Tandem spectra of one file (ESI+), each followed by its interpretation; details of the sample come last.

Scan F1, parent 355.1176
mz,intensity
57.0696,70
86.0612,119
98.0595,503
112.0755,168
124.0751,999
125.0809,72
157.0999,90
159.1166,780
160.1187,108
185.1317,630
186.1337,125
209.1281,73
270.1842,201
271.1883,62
Low-mass fragments fit 159.1166 C12H15+, 157.0999 C12H13+, 57.0696 C4H9+. It comes off at 90 s.

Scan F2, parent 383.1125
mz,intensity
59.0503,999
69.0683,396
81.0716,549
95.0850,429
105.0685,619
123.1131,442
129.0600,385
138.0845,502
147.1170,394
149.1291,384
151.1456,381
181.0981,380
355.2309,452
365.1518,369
Low-mass fragments fit 147.1170 C11H15+, 95.0850 C7H11+. It comes off at 92 s.

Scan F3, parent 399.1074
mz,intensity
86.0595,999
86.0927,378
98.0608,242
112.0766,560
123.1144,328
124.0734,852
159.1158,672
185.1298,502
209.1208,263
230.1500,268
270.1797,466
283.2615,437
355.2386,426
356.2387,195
Low-mass fragments fit 159.1158 C12H15+, 98.0608 C5H8NO+, 86.0595 C4H8NO+. It comes off at 93 s.

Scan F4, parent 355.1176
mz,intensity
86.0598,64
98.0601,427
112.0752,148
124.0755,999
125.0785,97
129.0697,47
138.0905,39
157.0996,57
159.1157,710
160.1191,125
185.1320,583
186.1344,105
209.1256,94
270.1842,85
Low-mass fragments fit 159.1157 C12H15+, 98.0601 C5H8NO+, 86.0598 C4H8NO+. It comes off at 94 s.

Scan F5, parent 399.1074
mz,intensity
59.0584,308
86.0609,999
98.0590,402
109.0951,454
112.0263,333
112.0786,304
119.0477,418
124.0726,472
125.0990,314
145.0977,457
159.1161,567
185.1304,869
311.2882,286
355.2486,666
Low-mass fragments fit 159.1161 C12H15+. It comes off at 96 s.

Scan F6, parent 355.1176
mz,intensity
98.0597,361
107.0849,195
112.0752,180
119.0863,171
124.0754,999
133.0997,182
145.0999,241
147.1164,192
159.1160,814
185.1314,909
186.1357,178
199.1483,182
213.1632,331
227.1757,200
Best ion formula, uncertain: C20H19O6+. This spectrum alone may not be enough to confirm it. It comes off at 97 s.

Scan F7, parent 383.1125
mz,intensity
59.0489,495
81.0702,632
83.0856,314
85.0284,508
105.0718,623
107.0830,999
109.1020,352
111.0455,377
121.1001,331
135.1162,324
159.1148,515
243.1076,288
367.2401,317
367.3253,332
Low-mass fragments fit 135.1162 C10H15+, 121.1001 C9H13+, 85.0284 C4H5O2+, 83.0856 C6H11+, 81.0702 C6H9+, 59.0489 C3H7O+. It comes off at 99 s.

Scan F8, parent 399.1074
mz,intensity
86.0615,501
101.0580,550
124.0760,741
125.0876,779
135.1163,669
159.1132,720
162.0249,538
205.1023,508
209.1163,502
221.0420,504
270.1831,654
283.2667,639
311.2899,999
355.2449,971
Low-mass fragments fit 135.1163 C10H15+, 124.0760 C7H10NO+. It comes off at 100 s.

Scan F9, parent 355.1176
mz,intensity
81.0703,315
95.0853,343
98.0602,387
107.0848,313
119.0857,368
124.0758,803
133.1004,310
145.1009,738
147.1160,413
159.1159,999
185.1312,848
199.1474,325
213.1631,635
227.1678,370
Best ion formula, uncertain: C20H19O6+. This spectrum alone may not be enough to confirm it. It comes off at 101 s.

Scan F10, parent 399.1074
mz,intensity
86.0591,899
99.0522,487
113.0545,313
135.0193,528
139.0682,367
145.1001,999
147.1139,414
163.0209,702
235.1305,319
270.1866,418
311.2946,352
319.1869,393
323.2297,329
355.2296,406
Low-mass fragments fit 145.1001 C11H13+, 86.0591 C4H8NO+. It comes off at 103 s.

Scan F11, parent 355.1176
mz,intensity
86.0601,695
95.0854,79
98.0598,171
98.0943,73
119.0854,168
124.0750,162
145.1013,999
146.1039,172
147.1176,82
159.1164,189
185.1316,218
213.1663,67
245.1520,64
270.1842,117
Low-mass fragments fit 159.1164 C12H15+, 145.1013 C11H13+, 119.0854 C9H11+, 95.0854 C7H11+, 86.0601 C4H8NO+. It comes off at 104 s.

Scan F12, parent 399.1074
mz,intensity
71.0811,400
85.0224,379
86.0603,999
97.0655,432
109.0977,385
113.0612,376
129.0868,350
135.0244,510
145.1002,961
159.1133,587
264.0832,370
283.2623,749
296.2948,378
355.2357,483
Low-mass fragments fit 145.1002 C11H13+, 97.0655 C6H9O+, 86.0603 C4H8NO+. It comes off at 107 s.

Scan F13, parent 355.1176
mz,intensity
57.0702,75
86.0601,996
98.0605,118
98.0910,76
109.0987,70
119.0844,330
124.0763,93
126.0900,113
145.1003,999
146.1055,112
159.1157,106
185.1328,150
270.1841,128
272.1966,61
Low-mass fragments fit 159.1157 C12H15+, 145.1003 C11H13+, 124.0763 C7H10NO+, 119.0844 C9H11+, 98.0605 C5H8NO+, 86.0601 C4H8NO+, 57.0702 C4H9+. It comes off at 108 s.

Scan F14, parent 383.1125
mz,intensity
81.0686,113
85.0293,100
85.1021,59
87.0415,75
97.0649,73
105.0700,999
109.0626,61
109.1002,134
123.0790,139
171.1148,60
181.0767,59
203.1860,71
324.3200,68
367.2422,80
Low-mass fragments fit 109.1002 C8H13+, 105.0700 C8H9+, 97.0649 C6H9O+. It comes off at 109 s.

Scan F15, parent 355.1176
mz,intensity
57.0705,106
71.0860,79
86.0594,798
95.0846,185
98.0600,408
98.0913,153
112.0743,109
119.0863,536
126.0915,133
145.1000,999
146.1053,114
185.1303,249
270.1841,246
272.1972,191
Low-mass fragments fit 145.1000 C11H13+, 126.0915 C7H12NO+, 98.0600 C5H8NO+, 95.0846 C7H11+, 86.0594 C4H8NO+, 71.0860 C5H11+, 57.0705 C4H9+. It comes off at 111 s.

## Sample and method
Organism or sample type: Homo sapiens
Instrument: 6520 Quadrupole Time-of-Flight LC/MS
Study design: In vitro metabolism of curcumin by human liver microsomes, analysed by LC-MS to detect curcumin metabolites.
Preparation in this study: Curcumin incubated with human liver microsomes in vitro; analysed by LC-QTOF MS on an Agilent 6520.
Material: human liver microsomes
Setting: in vitro incubation
Treatment: curcumin
Study: curcumin metabolite by human liver microsomes in vitro
Tags: curcumin, metabolite
Accession: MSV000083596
